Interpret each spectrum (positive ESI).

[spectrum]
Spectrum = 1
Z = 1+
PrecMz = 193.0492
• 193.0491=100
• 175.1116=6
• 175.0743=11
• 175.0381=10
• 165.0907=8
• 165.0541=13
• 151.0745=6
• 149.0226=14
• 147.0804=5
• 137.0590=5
Mass differences fit H2O to 175.0381, CO to 165.0541. The ion is C10H9O4+. Elutes at 32 s.

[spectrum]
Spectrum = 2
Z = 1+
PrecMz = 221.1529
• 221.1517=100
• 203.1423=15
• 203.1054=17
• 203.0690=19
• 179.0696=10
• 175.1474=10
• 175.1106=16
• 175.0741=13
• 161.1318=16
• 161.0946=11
Mass differences fit H2O to 203.1423, CH2O2 to 175.1474, C2H6O to 175.1106, C2H4O2 to 161.1318. The ion is C14H21O2+. Elutes at 49 s.

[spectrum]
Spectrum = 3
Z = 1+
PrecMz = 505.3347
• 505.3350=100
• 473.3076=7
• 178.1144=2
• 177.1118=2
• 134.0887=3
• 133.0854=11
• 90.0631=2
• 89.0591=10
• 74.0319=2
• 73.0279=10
Mass differences fit CH4O to 473.3076. By mass alone: 133.0854 C6H13O3+, 89.0591 C4H9O2+, 73.0279 C3H5O2+. Ranked ion formulas (unconfirmed): C26H49O9+, score 0.48. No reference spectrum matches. Elutes at 254 s.

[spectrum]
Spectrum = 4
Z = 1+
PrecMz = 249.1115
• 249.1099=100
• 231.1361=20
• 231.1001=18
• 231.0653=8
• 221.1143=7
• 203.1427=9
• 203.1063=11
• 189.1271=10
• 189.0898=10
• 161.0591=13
Mass differences fit H2O to 231.1001, CH2O2 to 203.1063, C2H4O2 to 189.0898. The ion is C14H17O4+. Elutes at 309 s.

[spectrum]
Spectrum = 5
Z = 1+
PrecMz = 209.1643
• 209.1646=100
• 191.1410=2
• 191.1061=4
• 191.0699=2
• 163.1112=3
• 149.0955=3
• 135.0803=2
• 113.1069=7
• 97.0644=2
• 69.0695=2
Best ion formula, uncertain: C12H21N2O+. Elutes at 316 s.

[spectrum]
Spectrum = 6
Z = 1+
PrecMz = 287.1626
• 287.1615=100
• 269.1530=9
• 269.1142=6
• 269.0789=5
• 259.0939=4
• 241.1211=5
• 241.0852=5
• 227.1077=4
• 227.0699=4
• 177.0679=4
Mass differences fit H2O to 269.1530, C2H6O to 241.1211. Best ion formula, uncertain: C18H23O3+. Elutes at 374 s.

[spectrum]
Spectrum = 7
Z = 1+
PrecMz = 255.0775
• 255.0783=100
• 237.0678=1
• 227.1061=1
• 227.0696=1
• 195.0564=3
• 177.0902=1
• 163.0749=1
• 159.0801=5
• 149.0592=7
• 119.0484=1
Likely calcium adduct ion: CaC10H17NO4+. Elutes at 379 s.

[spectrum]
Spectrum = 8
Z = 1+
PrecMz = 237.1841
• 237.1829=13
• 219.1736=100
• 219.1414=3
Mass differences fit H2O to 219.1736. [M+H]+ of C15H24O2; best candidate, uncertain: CC1=CC2C(CC1=O)C(C)CC(O)C2C(C)C. Elutes at 400 s.
Possible structures for C15H24O2 [M+H]+ (probability): 54% CC1=CC2C(CC1=O)C(C)CC(O)C2C(C)C; 3% CC1CCCC2=CC(=O)C(C(C)(C)O)CC21C; 3% 10alpha-hydroxyamorph-4-en-3-one, CC1=CC2C(C(C)C)CCC(C)(O)C2CC1=O; 40% other

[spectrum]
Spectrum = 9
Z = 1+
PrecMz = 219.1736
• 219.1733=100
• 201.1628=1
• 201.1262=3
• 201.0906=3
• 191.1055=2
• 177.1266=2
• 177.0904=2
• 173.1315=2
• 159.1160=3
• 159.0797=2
Mass differences fit H2O to 201.1628, C3H6 to 177.1266, C2H6O to 173.1315. The ion is C15H23O+. Elutes at 402 s.

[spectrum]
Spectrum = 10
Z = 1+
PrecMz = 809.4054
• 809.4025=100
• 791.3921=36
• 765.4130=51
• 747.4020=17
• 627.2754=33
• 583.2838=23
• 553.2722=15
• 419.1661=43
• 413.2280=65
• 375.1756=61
Mass differences fit H2O to 791.3921, CO2 to 765.4130. Best ion formula, uncertain: C43H62NaO13+. Elutes at 480 s.

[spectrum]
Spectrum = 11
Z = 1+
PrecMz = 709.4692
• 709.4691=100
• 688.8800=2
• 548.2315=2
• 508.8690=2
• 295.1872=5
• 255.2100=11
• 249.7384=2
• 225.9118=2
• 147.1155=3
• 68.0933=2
Best ion formula, uncertain: C34H70NaO13+. Another ion of the same compound would help confirm this. Elutes at 504 s.

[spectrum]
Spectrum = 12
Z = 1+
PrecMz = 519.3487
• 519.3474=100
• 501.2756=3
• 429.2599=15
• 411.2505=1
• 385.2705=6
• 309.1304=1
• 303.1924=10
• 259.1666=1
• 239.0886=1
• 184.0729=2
Best ion formula, uncertain: C25H52NaO9+. Another ion of the same compound would help confirm this. Elutes at 516 s.

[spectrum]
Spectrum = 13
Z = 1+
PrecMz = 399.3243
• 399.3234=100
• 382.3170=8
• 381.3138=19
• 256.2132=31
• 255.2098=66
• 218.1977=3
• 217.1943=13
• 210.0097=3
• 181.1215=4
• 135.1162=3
Mass differences fit H2O to 381.3138. Ion C27H43O2+, likely [M+H]+ of C27H42O2; structure open. Likely class: Prenol lipids. Elutes at 517 s.
Possible structures (probability): 7% Tigogenin, CC1CCC2(OC1)OC1CC3C4CCC5CC(O)CCC5(C)C4CCC3(C)C1C2C as [M+H-H2O]+; 6% CC1CCC2(OC1)OC1CC3C4CCC5C=CCCC5(C)C4CCC3(C)C1C2C as [M+H]+ (in silico); 87% other

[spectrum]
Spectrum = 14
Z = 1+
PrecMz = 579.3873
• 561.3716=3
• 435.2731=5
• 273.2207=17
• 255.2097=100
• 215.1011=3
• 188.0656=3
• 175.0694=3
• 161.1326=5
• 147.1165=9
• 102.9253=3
Tentatively Timosaponin a1, CC1CCC2(OC1)OC1CC3C4CCC5CC(OC6OC(CO)C(O)C(O)C6O)CCC5(C)C4CCC3(C)C1C2C or a related isomer (C33H54O8, [M+H]+). Elutes at 518 s.
Possible structures for C33H54O8 [M+H]+ (probability): 26% Timosaponin a1, CC1CCC2(OC1)OC1CC3C4CCC5CC(OC6OC(CO)C(O)C(O)C6O)CCC5(C)C4CCC3(C)C1C2C; 4% CC1CCC2(OC1)OC1CC3C4CCC5CC(OC(O)C(O)=C(O)C(O)CCO)CCC5(C)C4CCC3(C)C1C2C; 3% CC(CCC1(O)OC2CC3C4CC=C5CCCCC5(C)C4CCC3(C)C2C1C)COC1OC(CO)C(O)C(O)C1O; 3% CC(C)C=CC1(O)OC2CC3C4CCC5CC(OC6OC(CO)C(O)C(O)C6O)CCC5(C)C4CCC3(C)C2C1C; 64% other

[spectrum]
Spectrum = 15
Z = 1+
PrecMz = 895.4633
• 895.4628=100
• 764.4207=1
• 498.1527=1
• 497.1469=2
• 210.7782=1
Best ion formula, uncertain: C44H72NaO17+. Likely class: Steroids and steroid derivatives. Elutes at 518 s.

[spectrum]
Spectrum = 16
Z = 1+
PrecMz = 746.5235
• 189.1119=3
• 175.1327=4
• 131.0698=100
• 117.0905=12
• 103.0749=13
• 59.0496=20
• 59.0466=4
Ion C36H76NO14+, likely [M+NH4]+ of C36H72O14; structure open. Elutes at 540 s.
Possible structures for C36H72O14 [M+NH4]+ (probability): 10% CC(O)COC(C)COC(C)COC(C)COC(C)COC(C)COC(C)COC(C)COC(C)COC(C)COC(C)COC(C)C(=O)O (in silico); 5% CC(O)COC(C)COC(C)COC(C)COC(C)COC(C)COC(C)COC(C)COC(C)COC(C)COC(C)COCCC(=O)O; 85% other

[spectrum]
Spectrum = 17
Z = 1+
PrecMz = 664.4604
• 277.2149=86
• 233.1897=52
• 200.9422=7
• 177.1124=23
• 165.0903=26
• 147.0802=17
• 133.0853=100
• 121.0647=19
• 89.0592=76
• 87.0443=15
Tentatively Oxtoxynol-10, CC(C)(C)CC(C)(C)c1ccc(OCCOCCOCCOCCOCCOCCOCCOCCOCCOCCO)cc1 or a related isomer (C34H62O11, [M+NH4]+). Elutes at 572 s.
Possible structures for C34H62O11 [M+NH4]+ (probability): 39% Oxtoxynol-10, CC(C)(C)CC(C)(C)c1ccc(OCCOCCOCCOCCOCCOCCOCCOCCOCCOCCO)cc1; 6% CCCCCCCCc1ccc(OCCOCCOCCOCCOCCOCCOCCOCCOCCOCCO)cc1; 4% CCCCCC(C)(C)c1ccc(OCCOCCOCCOCCOCCOCCOCCOCCOCCOCCO)cc1; 51% other

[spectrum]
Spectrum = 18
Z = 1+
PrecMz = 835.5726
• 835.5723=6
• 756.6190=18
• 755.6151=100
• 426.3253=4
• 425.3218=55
The ion is C42H84NaO14+. Another ion of the same compound would help confirm this. Much of the strong signal is not assigned to this ion. Elutes at 670 s.

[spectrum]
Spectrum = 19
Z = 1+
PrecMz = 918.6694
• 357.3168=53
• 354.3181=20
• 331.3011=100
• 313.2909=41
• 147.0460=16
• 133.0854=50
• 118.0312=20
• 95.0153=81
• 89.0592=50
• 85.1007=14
Best ion formula, uncertain: C46H96NO16+. A better scan would help confirm this. Elutes at 677 s.

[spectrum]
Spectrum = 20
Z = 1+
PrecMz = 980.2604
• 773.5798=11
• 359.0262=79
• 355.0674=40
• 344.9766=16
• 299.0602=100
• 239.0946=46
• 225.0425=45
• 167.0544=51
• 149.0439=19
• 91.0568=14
Likely siloxane background ion. Elutes at 834 s.

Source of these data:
Source given for the study: environmental samples
Instrument: LTQ Orbitrap Elite
Study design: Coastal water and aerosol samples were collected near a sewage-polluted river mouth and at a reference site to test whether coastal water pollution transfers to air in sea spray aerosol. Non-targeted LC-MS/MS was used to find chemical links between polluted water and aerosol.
Run details: material: sea spray aerosol on filter
Data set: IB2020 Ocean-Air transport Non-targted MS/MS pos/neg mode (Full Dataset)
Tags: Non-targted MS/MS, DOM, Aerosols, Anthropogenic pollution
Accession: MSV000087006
